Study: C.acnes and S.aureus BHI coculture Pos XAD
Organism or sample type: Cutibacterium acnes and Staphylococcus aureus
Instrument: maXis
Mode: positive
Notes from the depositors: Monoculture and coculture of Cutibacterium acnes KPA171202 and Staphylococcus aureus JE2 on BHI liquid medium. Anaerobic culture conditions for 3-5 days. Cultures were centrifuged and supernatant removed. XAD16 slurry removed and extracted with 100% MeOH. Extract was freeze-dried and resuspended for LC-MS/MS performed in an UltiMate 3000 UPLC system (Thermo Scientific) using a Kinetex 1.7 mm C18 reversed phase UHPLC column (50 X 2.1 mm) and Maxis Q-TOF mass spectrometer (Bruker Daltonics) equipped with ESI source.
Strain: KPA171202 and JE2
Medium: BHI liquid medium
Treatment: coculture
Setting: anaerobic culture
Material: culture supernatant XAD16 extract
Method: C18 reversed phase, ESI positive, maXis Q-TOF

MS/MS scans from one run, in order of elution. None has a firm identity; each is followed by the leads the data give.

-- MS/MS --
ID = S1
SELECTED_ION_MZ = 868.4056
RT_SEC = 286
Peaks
324.1546: 100
522.2204: 98
670.3397: 86
296.1242: 45
296.1598: 40
635.3040: 38
437.2389: 32
671.3460: 29
227.1036: 25 (C11H11N6+)
393.1748: 24
ID: Ion formula probably C37H58N9O15+.

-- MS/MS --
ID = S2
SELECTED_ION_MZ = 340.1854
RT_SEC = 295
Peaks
181.0964: 100 (C9H13N2O2+ loss of C7H13NO3)
209.0902: 41 (C10H13N2O3+ loss of C6H13NO2)
229.1533: 19 (C11H21N2O3+ loss of C5H5NO2)
182.1000: 12
210.0941: 5
120.0807: 4 (C8H10N+)
132.1014: 3
197.1236: 3
130.0610: 2
211.1013: 2
ID: C16H26N3O5+; most likely C16H25N3O5 as [M+H]+. No structure assigned.
Structure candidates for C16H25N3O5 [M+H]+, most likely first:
- CCC(C)C(NC(=O)C1CCCN1C(=O)C1CCC(=O)N1)C(=O)O (in silico), p=0.07
- CC(C)CC(NC(=O)C1CCCN1C(=O)C1CCC(=O)N1)C(=O)O (in silico), p=0.04
- other, p=0.89

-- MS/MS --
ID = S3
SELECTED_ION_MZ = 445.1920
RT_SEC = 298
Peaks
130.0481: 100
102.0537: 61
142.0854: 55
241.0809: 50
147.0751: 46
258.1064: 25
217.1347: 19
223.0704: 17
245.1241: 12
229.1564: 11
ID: Low-mass fragments fit 147.0751 C5H11N2O3+, 102.0537 C4H8NO2+. No confident formula. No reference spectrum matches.

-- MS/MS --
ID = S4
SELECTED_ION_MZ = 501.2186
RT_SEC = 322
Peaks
197.1269: 100 (C10H17N2O2+)
241.0812: 52 (C10H13N2O5+)
259.0915: 47 (C10H15N2O6+)
148.0585: 29
130.0484: 26
102.0539: 22 (C4H8NO2+)
225.1221: 19 (C11H17N2O3+)
195.0763: 10 (C9H11N2O3+)
198.1305: 8
260.0977: 6
ID: C21H33N4O10+; most likely C21H32N4O10 as [M+H]+. No structure assigned.
Structure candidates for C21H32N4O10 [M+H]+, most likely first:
- CC(C)CC(NC(=O)C1CCC(=O)N1)C(=O)NC(CCC(=O)O)C(=O)NC(CCC(=O)O)C(=O)O (in silico), p=0.08
- CCC(C)C(NC(=O)C1CCC(=O)N1)C(=O)NC(CCC(=O)O)C(=O)NC(CCC(=O)O)C(=O)O (in silico), p=0.07
- other, p=0.85

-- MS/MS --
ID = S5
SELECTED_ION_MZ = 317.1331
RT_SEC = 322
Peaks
142.0846: 100
130.0484: 93 (C5H8NO3+ loss of C8H13NO4)
148.0592: 57 (C5H10NO4+ loss of C8H11NO3)
102.0545: 48 (C4H8NO2+)
114.0888: 17
170.0574: 15 (C8H10O4+•)
143.0892: 14
271.1205: 6
213.1150: 5
270.1101: 5
ID: C13H21N2O7+; most likely C13H20N2O7 as [M+H]+. No structure assigned. Class: Carboxylic acids and derivatives.

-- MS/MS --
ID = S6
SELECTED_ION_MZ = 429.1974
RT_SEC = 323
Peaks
197.1276: 100 (C10H17N2O2+)
205.0803: 31 (C7H13N2O5+)
225.1227: 25 (C11H17N2O3+)
170.0434: 17 (C7H8NO4+)
198.1306: 11
187.0707: 10 (C7H11N2O4+)
145.0595: 10 (C5H9N2O3+)
124.0386: 9 (C6H6NO2+)
340.1508: 8
159.0742: 7
ID: Ion formula probably C18H29N4O8+.

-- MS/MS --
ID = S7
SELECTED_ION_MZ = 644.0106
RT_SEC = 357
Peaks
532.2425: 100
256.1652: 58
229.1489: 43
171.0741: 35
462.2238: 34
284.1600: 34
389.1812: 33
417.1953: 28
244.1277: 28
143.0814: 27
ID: No confident formula. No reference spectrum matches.

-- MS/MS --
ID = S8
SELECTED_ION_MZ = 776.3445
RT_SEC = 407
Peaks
203.1026: 100
411.1870: 76
383.1992: 30
412.1907: 23
136.0761: 23 (C8H10NO+)
159.0766: 19 (C6H11N2O3+)
344.1810: 17
225.1198: 16
680.2855: 15 (C29H42N7O12+ loss of C6H8O)
244.1304: 14 (C11H14N7+)
ID: C35H50N7O13+; most likely C35H49N7O13 as [M+H]+. No structure assigned.

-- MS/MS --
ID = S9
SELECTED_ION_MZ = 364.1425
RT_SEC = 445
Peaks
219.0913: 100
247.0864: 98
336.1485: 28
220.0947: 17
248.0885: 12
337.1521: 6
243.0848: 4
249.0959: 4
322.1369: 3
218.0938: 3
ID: Neutral losses: CO to 336.1485. No confident formula. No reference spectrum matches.

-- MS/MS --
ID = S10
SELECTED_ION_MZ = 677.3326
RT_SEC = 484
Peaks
515.2795: 100 (C31H36FN4O2+ loss of C6H10O5)
677.3315: 77 (C37H46FN4O7+ (precursor))
516.2879: 18
197.1211: 10 (C11H16FNO+•)
517.2669: 9
519.2479: 8
675.3674: 8
148.0653: 7
227.1003: 7
428.2447: 6
ID: Ion formula probably C37H46FN4O7+.
Structure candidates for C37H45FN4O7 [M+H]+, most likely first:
- O=C(CCc1ccc(CCN2CCCN(c3nc4ccccc4n3Cc3ccc(F)cc3)CCC2)cc1)OC1OC(CO)C(O)C(O)C1O (in silico), p=0.11
- other, p=0.89

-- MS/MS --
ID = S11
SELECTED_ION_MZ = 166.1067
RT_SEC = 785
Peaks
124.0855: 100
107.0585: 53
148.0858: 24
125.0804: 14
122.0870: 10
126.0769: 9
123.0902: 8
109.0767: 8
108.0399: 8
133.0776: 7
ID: No confident formula. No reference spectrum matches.
